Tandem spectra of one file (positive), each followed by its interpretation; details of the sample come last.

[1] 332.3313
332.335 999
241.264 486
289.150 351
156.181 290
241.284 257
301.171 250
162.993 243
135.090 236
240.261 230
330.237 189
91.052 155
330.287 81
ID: Best ion formula, uncertain: C23H42N+. This scan alone may not settle the call. Some main peaks are unassigned, so the spectrum may be mixed. tR 2762 s.

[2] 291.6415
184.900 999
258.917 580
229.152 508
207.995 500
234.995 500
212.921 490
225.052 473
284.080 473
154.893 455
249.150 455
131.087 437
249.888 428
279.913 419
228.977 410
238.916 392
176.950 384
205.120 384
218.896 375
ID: Reads as inorganic or metal-containing ion. tR 2888 s.

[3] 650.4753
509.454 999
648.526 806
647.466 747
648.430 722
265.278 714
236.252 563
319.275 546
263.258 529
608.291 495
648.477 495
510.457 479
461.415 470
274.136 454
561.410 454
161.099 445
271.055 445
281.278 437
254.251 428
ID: Best ion formula, uncertain: C34H69NO8P+. tR 2731 s.

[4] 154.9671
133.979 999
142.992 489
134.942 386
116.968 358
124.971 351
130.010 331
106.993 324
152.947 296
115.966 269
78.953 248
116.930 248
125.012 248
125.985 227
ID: Reads as inorganic or metal-containing ion. tR 2885 s.

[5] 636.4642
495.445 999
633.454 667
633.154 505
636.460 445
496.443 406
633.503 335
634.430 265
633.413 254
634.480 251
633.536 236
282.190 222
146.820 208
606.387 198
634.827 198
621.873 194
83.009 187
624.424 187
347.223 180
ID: A weak lead: PE 28:0, C33H66NO8P, [M+H]+. Some main peaks are unassigned, so the spectrum may be mixed. tR 2765 s.

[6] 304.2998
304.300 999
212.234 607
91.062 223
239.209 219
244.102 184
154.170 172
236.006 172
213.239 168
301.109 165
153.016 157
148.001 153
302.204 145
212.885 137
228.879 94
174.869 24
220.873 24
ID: Best ion formula, uncertain: C21H38N+. Some main peaks are unassigned, so the spectrum may be mixed. tR 2576 s.

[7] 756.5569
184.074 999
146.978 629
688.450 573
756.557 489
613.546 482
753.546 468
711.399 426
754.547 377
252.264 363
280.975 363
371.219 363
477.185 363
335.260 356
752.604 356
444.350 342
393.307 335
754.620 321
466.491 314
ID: A weak lead: PC 34:3, C42H79NO8P, [M]+. tR 2728 s.

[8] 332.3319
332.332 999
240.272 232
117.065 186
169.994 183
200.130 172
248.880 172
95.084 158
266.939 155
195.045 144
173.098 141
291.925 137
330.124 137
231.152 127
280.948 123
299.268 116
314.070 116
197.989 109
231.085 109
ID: Best ion formula, uncertain: C23H42N+. Some main peaks are unassigned, so the spectrum may be mixed. tR 2730 s.

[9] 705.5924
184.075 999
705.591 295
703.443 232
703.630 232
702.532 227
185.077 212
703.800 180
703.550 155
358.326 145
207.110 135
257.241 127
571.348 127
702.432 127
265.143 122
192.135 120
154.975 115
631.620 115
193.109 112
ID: Likely formula C39H81N2O6P ([M+H]+, ion C39H82N2O6P+). tR 2723 s.

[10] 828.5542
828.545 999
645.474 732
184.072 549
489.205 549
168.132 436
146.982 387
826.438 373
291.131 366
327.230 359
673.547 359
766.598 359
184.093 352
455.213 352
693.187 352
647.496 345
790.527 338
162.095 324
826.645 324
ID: Best ion formula, uncertain: C48H79NO8P+. tR 2758 s.

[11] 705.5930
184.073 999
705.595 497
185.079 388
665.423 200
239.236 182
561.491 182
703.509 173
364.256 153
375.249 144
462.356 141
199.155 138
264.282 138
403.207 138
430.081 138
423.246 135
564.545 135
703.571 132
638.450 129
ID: Likely the lipid SM 34:0;O2 (C39H81N2O6P, [M+H]+). tR 2755 s.

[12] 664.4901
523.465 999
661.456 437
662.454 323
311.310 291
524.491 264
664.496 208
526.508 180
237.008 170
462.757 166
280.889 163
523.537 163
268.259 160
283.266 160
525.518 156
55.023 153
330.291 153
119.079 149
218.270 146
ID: Likely the lipid PE 30:0 (C35H70NO8P, [M+H]+). tR 2707 s.

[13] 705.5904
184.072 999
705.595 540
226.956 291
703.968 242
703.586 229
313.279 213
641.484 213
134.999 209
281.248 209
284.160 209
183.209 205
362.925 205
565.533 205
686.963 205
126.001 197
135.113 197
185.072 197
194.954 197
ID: A weak lead: SM 34:0;O2, C39H81N2O6P, [M+H]+. tR 2652 s.

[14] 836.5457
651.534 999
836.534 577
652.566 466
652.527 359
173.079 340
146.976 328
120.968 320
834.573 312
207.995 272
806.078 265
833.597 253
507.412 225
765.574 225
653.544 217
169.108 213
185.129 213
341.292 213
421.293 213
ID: A weak lead: PS 40:6, C46H78NO10P, [M+H]+. tR 2742 s.

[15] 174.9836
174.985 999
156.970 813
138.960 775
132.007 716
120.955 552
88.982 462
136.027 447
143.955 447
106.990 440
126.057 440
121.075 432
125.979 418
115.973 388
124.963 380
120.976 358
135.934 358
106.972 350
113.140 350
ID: Reads as inorganic or metal-containing ion. tR 2873 s.

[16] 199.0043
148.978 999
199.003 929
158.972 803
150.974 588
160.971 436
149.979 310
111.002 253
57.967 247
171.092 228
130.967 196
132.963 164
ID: Reads as inorganic or metal-containing ion. tR 2845 s.

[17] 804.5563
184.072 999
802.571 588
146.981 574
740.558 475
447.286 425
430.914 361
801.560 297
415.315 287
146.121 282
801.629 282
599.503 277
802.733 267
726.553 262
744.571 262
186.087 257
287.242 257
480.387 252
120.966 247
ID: Best ion formula, uncertain: C46H79NO8P+. tR 2790 s.

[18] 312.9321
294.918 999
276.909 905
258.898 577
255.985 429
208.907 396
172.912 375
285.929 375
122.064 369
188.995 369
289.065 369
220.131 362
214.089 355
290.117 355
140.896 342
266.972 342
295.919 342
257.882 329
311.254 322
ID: Reads as inorganic or metal-containing ion. tR 2873 s.

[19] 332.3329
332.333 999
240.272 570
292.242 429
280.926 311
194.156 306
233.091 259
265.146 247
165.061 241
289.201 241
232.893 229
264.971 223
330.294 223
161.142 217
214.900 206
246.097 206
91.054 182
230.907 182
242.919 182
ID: Best ion formula, uncertain: C23H42N+. Some main peaks are unassigned, so the spectrum may be mixed. tR 2606 s.

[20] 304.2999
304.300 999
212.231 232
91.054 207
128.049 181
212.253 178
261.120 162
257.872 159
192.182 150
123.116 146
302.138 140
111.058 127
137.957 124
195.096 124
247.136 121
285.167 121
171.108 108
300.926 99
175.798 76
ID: The ion is C21H38N+. This scan alone may not settle the call. Some main peaks are unassigned, so the spectrum may be mixed. tR 2774 s.

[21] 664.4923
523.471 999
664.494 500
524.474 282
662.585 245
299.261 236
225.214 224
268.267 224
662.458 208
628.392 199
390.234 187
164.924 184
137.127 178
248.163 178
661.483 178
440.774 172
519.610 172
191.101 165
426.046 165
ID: Likely the lipid PE 30:0 (C35H70NO8P, [M+H]+). tR 2579 s.

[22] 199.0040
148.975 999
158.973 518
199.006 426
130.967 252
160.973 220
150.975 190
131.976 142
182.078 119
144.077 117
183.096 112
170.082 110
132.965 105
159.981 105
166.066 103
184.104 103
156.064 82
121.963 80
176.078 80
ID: Reads as inorganic or metal-containing ion. tR 2765 s.

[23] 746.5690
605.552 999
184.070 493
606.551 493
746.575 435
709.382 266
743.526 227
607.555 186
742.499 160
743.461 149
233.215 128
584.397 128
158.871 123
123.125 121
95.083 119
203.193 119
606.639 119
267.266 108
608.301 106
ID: The ion is C41H81NO8P+. tR 2756 s.

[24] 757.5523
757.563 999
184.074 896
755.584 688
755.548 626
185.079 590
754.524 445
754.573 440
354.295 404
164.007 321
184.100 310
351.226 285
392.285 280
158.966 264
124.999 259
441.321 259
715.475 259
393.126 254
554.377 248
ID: Best ion formula, uncertain: C41H78N2O8P+. tR 2631 s.

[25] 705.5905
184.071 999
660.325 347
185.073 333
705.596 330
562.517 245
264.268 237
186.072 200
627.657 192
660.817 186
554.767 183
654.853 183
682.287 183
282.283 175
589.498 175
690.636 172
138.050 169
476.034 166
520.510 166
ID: Best ion formula, uncertain: C39H82N2O6P+. Some main peaks are unassigned, so the spectrum may be mixed. tR 2859 s.

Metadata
Source: Mus musculus
Instrument: maXis
Study design: Mass spectrometry of mouse samples from a maternal immune stimulation model of autism. Samples cover feces, intestine, cecum, brain and serum, plus plant feed and control runs.
Material: feces
Title: Autism MIA mouse model 20140808
Keywords: proteomics
